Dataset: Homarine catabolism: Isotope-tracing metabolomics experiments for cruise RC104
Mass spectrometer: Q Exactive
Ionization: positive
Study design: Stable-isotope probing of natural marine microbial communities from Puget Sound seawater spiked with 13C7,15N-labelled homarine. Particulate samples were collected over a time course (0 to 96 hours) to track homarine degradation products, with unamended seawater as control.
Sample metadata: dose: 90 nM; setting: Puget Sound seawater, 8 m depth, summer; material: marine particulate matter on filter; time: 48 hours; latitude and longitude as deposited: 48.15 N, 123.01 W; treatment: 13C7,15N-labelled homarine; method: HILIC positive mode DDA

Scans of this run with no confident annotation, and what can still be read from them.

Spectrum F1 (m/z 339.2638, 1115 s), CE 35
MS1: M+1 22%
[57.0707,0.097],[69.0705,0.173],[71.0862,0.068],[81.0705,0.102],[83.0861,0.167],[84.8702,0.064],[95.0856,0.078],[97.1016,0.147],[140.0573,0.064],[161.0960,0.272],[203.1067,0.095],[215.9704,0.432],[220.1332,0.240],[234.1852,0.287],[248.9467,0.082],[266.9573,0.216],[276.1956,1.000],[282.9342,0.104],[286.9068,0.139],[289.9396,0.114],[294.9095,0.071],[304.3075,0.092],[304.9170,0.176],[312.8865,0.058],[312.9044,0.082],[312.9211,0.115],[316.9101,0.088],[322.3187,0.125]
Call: Small ions: 161.0960 C11H13O+, 97.1016 C7H13+, 95.0856 C7H11+, 83.0861 C6H11+, 81.0705 C6H9+, 71.0862 C5H11+, 69.0705 C5H9+.

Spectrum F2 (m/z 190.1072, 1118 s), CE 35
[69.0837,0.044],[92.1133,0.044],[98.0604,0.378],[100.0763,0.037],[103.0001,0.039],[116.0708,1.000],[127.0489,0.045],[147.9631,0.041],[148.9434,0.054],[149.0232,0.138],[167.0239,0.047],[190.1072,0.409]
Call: Ion formula probably C8H16NO4+. This spectrum alone may not be enough to confirm it. Estimated probability 0.84.
Peak formulas, by exact mass: 98.0604 C5H8NO+; 116.0708 C5H10NO2+; 190.1072 precursor

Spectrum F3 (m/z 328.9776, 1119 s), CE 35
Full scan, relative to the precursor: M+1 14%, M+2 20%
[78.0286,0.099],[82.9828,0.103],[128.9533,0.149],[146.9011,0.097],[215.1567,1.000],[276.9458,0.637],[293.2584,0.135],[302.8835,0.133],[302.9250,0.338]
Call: Likely inorganic or metal-containing ion. This scan alone may not settle the call. Estimated probability 0.78.

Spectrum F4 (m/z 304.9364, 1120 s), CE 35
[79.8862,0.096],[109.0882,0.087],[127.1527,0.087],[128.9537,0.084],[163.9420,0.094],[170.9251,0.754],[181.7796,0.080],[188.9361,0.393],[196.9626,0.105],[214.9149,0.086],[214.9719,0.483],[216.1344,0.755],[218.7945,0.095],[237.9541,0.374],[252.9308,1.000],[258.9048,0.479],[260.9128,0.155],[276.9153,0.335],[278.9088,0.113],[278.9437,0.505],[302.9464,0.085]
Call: Likely inorganic or metal-containing ion. Estimated probability 0.80.

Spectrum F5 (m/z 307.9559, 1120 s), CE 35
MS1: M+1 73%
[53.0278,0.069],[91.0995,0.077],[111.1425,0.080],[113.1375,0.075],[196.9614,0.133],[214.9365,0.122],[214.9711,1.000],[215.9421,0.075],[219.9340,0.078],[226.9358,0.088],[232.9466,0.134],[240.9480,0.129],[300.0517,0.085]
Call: Likely inorganic or metal-containing ion. Estimated probability 0.80.

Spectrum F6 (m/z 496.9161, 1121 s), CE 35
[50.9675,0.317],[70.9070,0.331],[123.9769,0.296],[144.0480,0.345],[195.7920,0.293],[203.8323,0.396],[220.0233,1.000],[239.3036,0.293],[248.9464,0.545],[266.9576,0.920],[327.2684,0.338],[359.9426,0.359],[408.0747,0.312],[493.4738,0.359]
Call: Likely inorganic or metal-containing ion. This scan alone may not settle the call. Estimated probability 0.78.

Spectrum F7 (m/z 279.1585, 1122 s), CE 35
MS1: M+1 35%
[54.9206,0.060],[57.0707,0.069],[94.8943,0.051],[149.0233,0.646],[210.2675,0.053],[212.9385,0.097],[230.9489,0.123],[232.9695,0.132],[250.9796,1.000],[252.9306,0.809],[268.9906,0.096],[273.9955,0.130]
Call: Ion formula C16H23O4+; adduct and structure open. Much of the strong signal is not assigned to this ion.

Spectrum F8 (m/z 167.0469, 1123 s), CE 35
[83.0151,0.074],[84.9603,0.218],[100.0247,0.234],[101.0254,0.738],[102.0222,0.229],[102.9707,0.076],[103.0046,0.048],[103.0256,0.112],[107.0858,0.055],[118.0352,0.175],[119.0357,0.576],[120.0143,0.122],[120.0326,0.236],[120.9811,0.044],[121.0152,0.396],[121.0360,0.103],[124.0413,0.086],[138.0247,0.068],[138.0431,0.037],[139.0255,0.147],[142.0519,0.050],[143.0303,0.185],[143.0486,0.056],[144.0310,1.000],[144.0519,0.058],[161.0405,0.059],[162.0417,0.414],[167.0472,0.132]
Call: No confident match or formula. The spectrum may be mixed.

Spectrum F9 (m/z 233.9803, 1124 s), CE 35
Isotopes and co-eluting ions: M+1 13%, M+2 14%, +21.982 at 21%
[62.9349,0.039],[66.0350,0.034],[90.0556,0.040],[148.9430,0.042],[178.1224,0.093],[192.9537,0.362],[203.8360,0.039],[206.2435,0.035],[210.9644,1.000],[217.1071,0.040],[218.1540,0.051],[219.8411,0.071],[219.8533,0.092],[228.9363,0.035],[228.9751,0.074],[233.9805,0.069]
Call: Likely inorganic or metal-containing ion. Estimated probability 0.80.

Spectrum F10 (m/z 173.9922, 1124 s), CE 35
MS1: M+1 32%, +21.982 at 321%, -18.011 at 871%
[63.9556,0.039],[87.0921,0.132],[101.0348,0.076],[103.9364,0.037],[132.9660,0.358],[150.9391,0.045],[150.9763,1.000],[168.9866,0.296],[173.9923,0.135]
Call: Likely inorganic or metal-containing ion. Estimated probability 0.80.

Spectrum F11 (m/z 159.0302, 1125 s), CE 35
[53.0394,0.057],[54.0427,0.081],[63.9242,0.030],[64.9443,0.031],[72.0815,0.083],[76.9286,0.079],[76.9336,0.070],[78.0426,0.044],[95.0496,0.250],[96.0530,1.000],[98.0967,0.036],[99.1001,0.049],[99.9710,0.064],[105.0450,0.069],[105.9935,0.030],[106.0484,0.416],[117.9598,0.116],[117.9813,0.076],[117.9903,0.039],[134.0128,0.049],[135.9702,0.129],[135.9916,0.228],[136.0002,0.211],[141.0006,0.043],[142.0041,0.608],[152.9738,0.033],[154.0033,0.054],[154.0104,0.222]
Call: Ion formula C6H8NO2S+; adduct and structure open. What was isolated is the M+1 isotope of that ion. The spectrum may be mixed.

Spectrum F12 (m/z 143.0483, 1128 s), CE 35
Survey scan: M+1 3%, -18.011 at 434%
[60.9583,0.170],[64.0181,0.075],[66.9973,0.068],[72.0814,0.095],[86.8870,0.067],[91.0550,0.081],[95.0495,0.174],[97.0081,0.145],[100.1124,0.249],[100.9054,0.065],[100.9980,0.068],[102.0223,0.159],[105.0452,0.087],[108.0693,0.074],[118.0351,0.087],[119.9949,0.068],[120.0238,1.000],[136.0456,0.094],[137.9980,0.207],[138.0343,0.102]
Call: Small ions: 95.0495 C6H7O+.

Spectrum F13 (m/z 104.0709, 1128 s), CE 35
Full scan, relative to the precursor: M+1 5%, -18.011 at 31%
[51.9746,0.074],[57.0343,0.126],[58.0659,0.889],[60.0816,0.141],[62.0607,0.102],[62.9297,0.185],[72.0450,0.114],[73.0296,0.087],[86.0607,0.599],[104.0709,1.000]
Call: [M+H]+ of C4H9NO2; best candidate, uncertain: 3-aminoisobutanoic acid, CC(CN)C(=O)O. Estimated probability 0.69.
Possible structures for C4H9NO2 [M+H]+ (probability): 3-aminoisobutanoic acid, CC(CN)C(=O)O 0.69; not listed 0.31
Peak formulas, by exact mass: 57.0343 C3H5O+; 58.0659 C3H8N+; 60.0816 C3H10N+; 62.0607 C2H8NO+; 72.0450 C3H6NO+; 86.0607 C4H8NO+; 104.0709 precursor

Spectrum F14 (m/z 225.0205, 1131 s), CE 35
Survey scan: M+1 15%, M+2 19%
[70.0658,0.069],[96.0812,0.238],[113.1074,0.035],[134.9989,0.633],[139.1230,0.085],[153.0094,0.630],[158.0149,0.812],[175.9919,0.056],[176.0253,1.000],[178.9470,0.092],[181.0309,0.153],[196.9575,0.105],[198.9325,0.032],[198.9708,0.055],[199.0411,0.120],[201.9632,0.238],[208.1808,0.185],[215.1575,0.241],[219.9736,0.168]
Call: Losses from the precursor: CO2 to 181.0309.

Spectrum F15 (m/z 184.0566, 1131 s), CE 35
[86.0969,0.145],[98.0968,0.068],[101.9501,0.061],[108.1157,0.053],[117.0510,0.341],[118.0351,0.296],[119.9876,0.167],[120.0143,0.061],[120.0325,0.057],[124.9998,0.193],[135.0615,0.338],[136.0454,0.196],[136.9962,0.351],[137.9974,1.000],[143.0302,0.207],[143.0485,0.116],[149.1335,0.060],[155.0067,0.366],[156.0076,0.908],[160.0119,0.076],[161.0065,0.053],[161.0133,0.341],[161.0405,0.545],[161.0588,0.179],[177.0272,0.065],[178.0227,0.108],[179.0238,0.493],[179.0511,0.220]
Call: Unassigned. The spectrum may be mixed.

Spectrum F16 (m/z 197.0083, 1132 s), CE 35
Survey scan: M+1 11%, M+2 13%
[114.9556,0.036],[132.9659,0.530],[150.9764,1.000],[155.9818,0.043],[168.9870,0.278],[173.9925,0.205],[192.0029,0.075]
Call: Likely inorganic or metal-containing ion. Estimated probability 0.80.

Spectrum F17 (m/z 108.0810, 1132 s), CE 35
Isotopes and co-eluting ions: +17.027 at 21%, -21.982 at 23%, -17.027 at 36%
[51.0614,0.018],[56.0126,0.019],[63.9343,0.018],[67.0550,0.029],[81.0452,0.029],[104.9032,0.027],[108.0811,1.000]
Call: Ion formula probably C7H10N+. May be an in-source fragment.

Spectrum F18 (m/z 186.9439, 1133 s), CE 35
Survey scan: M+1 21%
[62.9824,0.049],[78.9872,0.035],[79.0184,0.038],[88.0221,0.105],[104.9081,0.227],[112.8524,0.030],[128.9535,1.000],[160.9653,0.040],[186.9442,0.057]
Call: Likely inorganic or metal-containing ion. Estimated probability 0.80.

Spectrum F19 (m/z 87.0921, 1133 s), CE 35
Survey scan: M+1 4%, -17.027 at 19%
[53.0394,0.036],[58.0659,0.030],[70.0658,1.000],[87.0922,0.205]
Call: C4H11N2+; most likely C4H10N2 as [M+H]+. No structure assigned. Estimated probability 0.87.
Peak formulas, by exact mass: 70.0658 C4H8N+; 87.0922 precursor
